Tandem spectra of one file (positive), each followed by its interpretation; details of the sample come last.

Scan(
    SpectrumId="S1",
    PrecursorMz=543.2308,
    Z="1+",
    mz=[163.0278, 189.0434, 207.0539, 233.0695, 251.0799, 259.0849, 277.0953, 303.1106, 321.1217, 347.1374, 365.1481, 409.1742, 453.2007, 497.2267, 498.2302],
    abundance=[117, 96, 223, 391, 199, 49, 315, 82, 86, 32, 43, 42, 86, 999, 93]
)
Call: Tentative composition C26H36N2NaO9+. This ion alone may not settle the call. Estimated probability 0.62. It comes off at 164 s.
Fragment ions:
- 189.0434 C11H6N2Na+
- 303.1106 C17H16N2NaO2+
- 321.1217 C17H18N2NaO3+
- 365.1481 C19H22N2NaO4+
- 497.2267 C25H34N2NaO7+ loss of CH2O2

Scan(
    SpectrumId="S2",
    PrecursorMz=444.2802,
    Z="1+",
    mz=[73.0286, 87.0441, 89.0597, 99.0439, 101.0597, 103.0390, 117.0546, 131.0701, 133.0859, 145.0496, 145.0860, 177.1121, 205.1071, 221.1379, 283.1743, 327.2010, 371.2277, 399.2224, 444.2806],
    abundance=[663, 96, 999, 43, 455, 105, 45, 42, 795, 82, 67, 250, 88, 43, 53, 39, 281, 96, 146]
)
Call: Likely formula C19H38O10 ([M+NH4]+, ion C19H42NO10+). Estimated probability 0.83. It comes off at 167 s.
Fragment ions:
- 73.0286 C3H5O2+
- 87.0441 C4H7O2+
- 89.0597 C4H9O2+
- 99.0439 C5H7O2+
- 101.0597 C5H9O2+
- 103.0390 C4H7O3+
- 117.0546 C5H9O3+
- 131.0701 C6H11O3+
- 145.0496 C6H9O4+
- 145.0860 C7H13O3+
- 177.1121 C8H17O4+
- 205.1071 C9H17O5+
- 221.1379 C10H21O5+
- 283.1743 C12H27O7+
- 371.2277 C16H35O9+ loss of C3H7NO
- 399.2224 C17H35O10+ loss of C2H7N
- 444.2806 C19H42NO10+ (precursor)
Possible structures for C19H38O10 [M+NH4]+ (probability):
- CCOC(=O)CCOCCOCCOCCOCCOCCOCCOCCO: 43%
- OCCOCCOCCOCCOCCOCCOCCOCCOCC1CO1: 5%
- something else: 52%

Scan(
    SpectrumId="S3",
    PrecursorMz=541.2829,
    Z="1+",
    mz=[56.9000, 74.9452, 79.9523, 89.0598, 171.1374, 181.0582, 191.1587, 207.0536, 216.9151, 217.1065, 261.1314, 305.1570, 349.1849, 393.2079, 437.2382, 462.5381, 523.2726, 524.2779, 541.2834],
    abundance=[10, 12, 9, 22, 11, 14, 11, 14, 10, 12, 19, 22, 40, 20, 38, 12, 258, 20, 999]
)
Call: Likely formula C22H46O13 ([M+Na]+, ion C22H46NaO13+). Estimated probability 0.73. It comes off at 161 s.
Fragment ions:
- 89.0598 C4H9O2+
- 171.1374 C10H19O2+
- 217.1065 C10H17O5+
- 305.1570 C12H26NaO7+
- 349.1849 C14H30NaO8+
- 393.2079 C16H34NaO9+
- 523.2726 C22H44NaO12+ loss of H2O
- 541.2834 C22H46NaO13+ (precursor)
Possible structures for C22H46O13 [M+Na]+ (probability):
- OCCOCCOCCOCCOCCOCCOCCOCCOCCOCCOCC(O)O (in silico): 8%
- OCCOCCOCCOCCOCCOCCOCCOCCOCCOCCOCCOO (in silico): 6%
- something else: 86%

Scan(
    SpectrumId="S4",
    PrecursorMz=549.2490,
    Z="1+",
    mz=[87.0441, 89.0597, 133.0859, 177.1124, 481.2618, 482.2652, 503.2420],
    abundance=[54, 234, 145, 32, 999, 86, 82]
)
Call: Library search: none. Formula candidates: C27H42NaO8S+ (score 0.14, explains 100%). Fragments with one fitting formula: 89.0597 C4H9O2+, 87.0441 C4H7O2+. It comes off at 165 s.

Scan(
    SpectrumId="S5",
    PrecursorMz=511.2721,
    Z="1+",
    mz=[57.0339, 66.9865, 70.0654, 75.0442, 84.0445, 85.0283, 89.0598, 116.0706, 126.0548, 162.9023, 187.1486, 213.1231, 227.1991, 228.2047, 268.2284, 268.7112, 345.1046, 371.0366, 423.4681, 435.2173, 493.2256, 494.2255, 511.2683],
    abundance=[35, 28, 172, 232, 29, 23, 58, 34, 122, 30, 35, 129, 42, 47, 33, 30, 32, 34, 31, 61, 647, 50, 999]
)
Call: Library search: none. Formula: undetermined. Fragments with one fitting formula: 116.0706 C5H10NO2+, 89.0598 C4H9O2+, 75.0442 C3H7O2+, 70.0654 C4H8N+, 57.0339 C3H5O+. It comes off at 160 s.

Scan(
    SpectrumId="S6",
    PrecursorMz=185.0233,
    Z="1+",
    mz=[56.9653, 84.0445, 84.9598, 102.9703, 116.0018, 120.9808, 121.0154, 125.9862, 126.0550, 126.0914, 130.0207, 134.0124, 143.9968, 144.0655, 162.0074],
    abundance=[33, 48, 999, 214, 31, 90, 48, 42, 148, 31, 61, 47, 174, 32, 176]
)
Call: Probably not a sample metabolite as such: calcium adduct ion, CaC5H9N2O3+. Estimated probability 0.68. It comes off at 169 s.

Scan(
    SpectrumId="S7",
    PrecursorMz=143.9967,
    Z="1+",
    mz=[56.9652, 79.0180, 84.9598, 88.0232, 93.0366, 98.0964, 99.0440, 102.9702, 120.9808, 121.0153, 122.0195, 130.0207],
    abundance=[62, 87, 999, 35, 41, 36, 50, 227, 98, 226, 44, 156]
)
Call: Likely inorganic or metal-containing ion. A better scan would help confirm this. Estimated probability 0.78. It comes off at 166 s.

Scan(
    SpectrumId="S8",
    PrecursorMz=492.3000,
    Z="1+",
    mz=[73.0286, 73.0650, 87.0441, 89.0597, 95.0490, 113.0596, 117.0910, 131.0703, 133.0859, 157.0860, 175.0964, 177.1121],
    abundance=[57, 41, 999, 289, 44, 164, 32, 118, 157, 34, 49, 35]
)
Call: Tentatively OCCOCCOCCOCCOCCOOCCOCCOCCOCCOCCO or a related isomer (C20H42O12, [M+NH4]+). Class: Organooxygen compounds. Estimated probability 0.52. It comes off at 157 s.
Fragment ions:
- 73.0286 C3H5O2+
- 73.0650 C4H9O+
- 87.0441 C4H7O2+
- 89.0597 C4H9O2+
- 95.0490 C6H7O+
- 113.0596 C6H9O2+
- 131.0703 C6H11O3+
- 175.0964 C8H15O4+
Possible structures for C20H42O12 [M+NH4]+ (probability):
- OCCOCCOCCOCCOCCOOCCOCCOCCOCCOCCO: 20%
- something else: 80%

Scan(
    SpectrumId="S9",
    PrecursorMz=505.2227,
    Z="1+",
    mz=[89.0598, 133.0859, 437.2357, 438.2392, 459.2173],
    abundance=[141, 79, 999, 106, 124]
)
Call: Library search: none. Formula candidates: C25H38NaO7S+ (score 0.13, explains 97%). Neutral losses: CH2O2 to 459.2173. Fragments with one fitting formula: 89.0598 C4H9O2+. It comes off at 155 s.

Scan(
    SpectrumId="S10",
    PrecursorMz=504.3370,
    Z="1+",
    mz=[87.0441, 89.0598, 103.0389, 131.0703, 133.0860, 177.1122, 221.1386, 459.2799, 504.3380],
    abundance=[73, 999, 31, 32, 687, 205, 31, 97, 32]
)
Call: [M+NH4]+ of C22H46O11; best candidate, uncertain: CCOCCOCCOCCOCCOCCOCCOCCOCCOCCOCCO. Class: Organooxygen compounds. Estimated probability 0.64. It comes off at 164 s.
Fragment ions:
- 87.0441 C4H7O2+
- 89.0598 C4H9O2+
- 177.1122 C8H17O4+
- 459.2799 C20H43O11+ loss of C2H7N
- 504.3380 C22H50NO11+ (precursor)
Possible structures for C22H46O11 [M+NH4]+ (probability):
- CCOCCOCCOCCOCCOCCOCCOCCOCCOCCOCCO: 64%
- OCCOCCOCCOCCOCCCCOCCOCCOCCOCCOCCO: 3%
- something else: 33%

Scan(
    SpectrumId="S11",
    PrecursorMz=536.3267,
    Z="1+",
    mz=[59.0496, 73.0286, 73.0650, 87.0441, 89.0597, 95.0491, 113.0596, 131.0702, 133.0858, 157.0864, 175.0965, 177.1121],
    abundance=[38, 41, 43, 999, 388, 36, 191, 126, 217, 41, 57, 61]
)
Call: Likely formula C22H46O13 ([M+NH4]+, ion C22H50NO13+). Class: Organooxygen compounds. Estimated probability 0.84. It comes off at 162 s.
Fragment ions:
- 73.0286 C3H5O2+
- 73.0650 C4H9O+
- 87.0441 C4H7O2+
- 89.0597 C4H9O2+
- 113.0596 C6H9O2+
- 131.0702 C6H11O3+
- 157.0864 C8H13O3+
- 175.0965 C8H15O4+
- 177.1121 C8H17O4+

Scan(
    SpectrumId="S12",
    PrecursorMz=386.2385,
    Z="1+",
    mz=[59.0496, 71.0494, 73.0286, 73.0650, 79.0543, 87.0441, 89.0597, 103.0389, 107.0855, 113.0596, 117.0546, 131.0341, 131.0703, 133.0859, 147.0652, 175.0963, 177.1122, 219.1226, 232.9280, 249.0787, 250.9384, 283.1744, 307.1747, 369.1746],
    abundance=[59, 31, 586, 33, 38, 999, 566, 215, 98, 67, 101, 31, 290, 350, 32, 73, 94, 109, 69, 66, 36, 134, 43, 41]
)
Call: Likely formula C16H32O9 ([M+NH4]+, ion C16H36NO9+). Estimated probability 0.89. It comes off at 159 s.
Fragment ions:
- 59.0496 C3H7O+
- 73.0286 C3H5O2+
- 87.0441 C4H7O2+
- 89.0597 C4H9O2+
- 103.0389 C4H7O3+
- 107.0855 C8H11+
- 113.0596 C6H9O2+
- 117.0546 C5H9O3+
- 131.0703 C6H11O3+
- 175.0963 C8H15O4+
- 177.1122 C8H17O4+
- 283.1744 C12H27O7+
- 307.1747 C14H27O7+ loss of C2H9NO2
Possible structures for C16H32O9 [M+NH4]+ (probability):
- COC(=O)CCOCCOCCOCCOCCOCCOCCO: 9%
- CCOC(=O)COCCOCCOCCOCCOCCOCCO: 5%
- something else: 86%

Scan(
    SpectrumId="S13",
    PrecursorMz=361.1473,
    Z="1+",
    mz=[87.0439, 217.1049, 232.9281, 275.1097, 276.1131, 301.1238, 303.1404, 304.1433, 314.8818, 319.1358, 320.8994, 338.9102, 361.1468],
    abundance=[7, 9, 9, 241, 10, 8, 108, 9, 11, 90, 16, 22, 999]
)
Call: [M+Na]+ of C14H26O9; best candidate, uncertain: CC(=O)OCCOCCOCCOCCOCCOCC(=O)O. Estimated probability 0.52. It comes off at 159 s.
Fragment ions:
- 275.1097 C10H20NaO7+ loss of C4H6O2
- 303.1404 C12H24NaO7+ loss of C2H2O2
- 319.1358 C12H24NaO8+ loss of C2H2O
- 361.1468 C14H26NaO9+ (precursor)
Possible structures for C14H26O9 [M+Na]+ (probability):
- CC(=O)OCCOCCOCCOCCOCCOCC(=O)O: 52%
- something else: 48%

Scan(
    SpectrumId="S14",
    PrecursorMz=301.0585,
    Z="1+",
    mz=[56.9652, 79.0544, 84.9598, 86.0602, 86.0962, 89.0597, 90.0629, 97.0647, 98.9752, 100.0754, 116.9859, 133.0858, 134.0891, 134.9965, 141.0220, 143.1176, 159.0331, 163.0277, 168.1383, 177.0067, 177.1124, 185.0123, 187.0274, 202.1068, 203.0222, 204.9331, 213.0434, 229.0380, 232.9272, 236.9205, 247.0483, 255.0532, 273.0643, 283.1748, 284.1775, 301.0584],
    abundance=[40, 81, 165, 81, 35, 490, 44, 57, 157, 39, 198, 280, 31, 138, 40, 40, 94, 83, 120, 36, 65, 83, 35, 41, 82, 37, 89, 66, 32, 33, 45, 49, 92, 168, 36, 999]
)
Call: Likely metal adduct ion. A better scan would help confirm this. Estimated probability 0.77. It comes off at 160 s.

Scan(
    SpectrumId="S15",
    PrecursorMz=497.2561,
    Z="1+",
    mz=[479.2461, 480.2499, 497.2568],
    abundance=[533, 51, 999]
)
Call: Tentatively OCCOCCOCCOCCOCCOOCCOCCOCCOCCOCCO or a related isomer (C20H42O12, [M+Na]+). Class: Organooxygen compounds. This ion alone may not settle the call. Estimated probability 0.52. It comes off at 158 s.
Fragment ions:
- 479.2461 C20H40NaO11+ loss of H2O
- 497.2568 C20H42NaO12+ (precursor)

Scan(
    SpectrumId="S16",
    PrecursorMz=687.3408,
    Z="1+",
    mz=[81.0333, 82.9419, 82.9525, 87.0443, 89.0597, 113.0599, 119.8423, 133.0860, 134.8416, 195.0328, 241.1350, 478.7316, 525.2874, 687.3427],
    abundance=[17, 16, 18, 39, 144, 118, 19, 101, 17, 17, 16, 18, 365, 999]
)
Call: Likely formula C28H56O17 ([M+Na]+, ion C28H56NaO17+). A better scan would help confirm this. Estimated probability 0.73. It comes off at 161 s.
Fragment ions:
- 81.0333 C5H5O+
- 87.0443 C4H7O2+
- 89.0597 C4H9O2+
- 113.0599 C6H9O2+
- 525.2874 C22H46NaO12+
- 687.3427 C28H56NaO17+ (precursor)
Possible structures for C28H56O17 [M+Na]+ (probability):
- OCCOCCOCCOCCOCCOCCOCCOCCOCCOCCOCCOC1OC(CO)C(O)C(O)C1O (in silico): 13%
- something else: 87%

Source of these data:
Organism: Homo sapiens
MS platform: Q Exactive
Study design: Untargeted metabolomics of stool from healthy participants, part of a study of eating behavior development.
Method: C18 RP-UHPLC, Q Exactive, positive mode
Clinical group: healthy
Material: stool
Extract: ethanol-water (9:1)
Project: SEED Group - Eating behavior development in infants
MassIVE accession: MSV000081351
